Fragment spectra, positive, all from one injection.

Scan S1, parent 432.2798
89.061 286 C4H9O2+
90.063 99
133.086 999 C6H13O3+
149.022 87 C8H5O3+
153.003 92 C3H5O7+
166.052 137 C8H8NO3+
177.111 350 C8H17O4+
221.138 132 C10H21O5+
251.071 91
276.026 113
283.107 96
283.182 221
295.021 131
327.199 223 C14H31O8+
371.225 205 C16H35O9+ (loss of C2H7NO)
403.036 155
415.254 698 C18H39O10+ (loss of NH3)
416.275 115
What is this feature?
Best ion formula, uncertain: C18H42NO10+. Another ion of the same compound would help confirm this. Elutes at 121 s.

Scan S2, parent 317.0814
84.962 45
102.973 26
198.186 23
206.077 24
215.093 59
242.069 24
243.086 29
245.060 26 C17H9O2+ (loss of C3H4O2)
247.073 28 C17H11O2+ (loss of C3H2O2)
271.078 304 C19H11O2+ (loss of CH2O2)
273.094 31 C19H13O2+ (loss of CO2)
275.071 84 C18H11O3+ (loss of C2H2O)
276.075 37
289.084 103 C19H13O3+ (loss of CO)
299.074 79
300.080 46
302.034 29
317.084 999 C20H13O4+ (precursor)
Identity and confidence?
Ion C20H13O4+, likely [M+H]+ of C20H12O4; structure open. Elutes at 165 s.

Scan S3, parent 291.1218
87.930 49
105.042 121
106.040 106
119.033 78 C4H7O4+
119.047 112
134.979 99
135.047 54
147.041 62
152.049 114
193.049 71 C10H9O4+ (loss of C6H10O)
196.070 61
205.051 174 C11H9O4+ (loss of C5H10O)
209.020 52
214.098 53
217.122 49 C14H17O2+ (loss of C2H2O3)
223.060 999 C11H11O5+ (loss of C5H8)
224.064 65
273.110 215 C16H17O4+ (loss of H2O)
Best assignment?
Best ion formula, uncertain: C16H19O5+. Elutes at 175 s.
Chance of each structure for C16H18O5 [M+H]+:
  artanin, COc1cc(OC)c2ccc(=O)oc2c1OCC=C(C)C: 0.15
  other: 0.85

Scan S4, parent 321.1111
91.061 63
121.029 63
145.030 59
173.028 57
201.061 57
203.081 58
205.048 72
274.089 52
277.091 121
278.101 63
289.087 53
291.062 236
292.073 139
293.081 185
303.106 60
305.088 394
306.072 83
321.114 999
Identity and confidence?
Best ion formula, uncertain: C20H17O4+. This scan alone may not settle the call. Elutes at 205 s.

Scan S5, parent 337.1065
121.030 99 C7H5O2+
137.025 202 C7H5O3+
147.046 32
155.060 45
171.044 28 C11H7O2+
173.059 39 C11H9O2+
175.041 34 C10H7O3+
201.055 93 C12H9O3+
239.072 92 C15H11O3+ (loss of C5H6O2)
266.059 30
267.066 82 C16H11O4+ (loss of C4H6O)
283.061 98 C16H11O5+ (loss of C4H6)
291.104 30 C19H15O3+ (loss of CH2O2)
295.064 175 C17H11O5+ (loss of C3H6)
296.064 31
309.112 34 C19H17O4+ (loss of CO)
319.100 36 C20H15O4+ (loss of H2O)
337.109 999 C20H17O5+ (precursor)
What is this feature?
Ion C20H17O5+, likely [M+H]+ of C20H16O5; structure open. Elutes at 211 s.
Chance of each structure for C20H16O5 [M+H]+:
  Glabrone, CC1(C)C=Cc2c(ccc(-c3coc4cc(O)ccc4c3=O)c2O)O1: 0.12
  Alpinumisoflavone, CC1(C)C=Cc2c(cc3occ(-c4ccc(O)cc4)c(=O)c3c2O)O1: 0.09
  other: 0.79

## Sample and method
Instrument: Maxis II HD Bruker q-TOF
Run type: standard
Material: 3-hydroxy-4-methoxy-2,3-dihydropyran-6-one
Dataset: NIH NGC Natural Products 2406 Standards analyzed by untargeted LC-MS/MS in positive ionization mode - part 1
Repository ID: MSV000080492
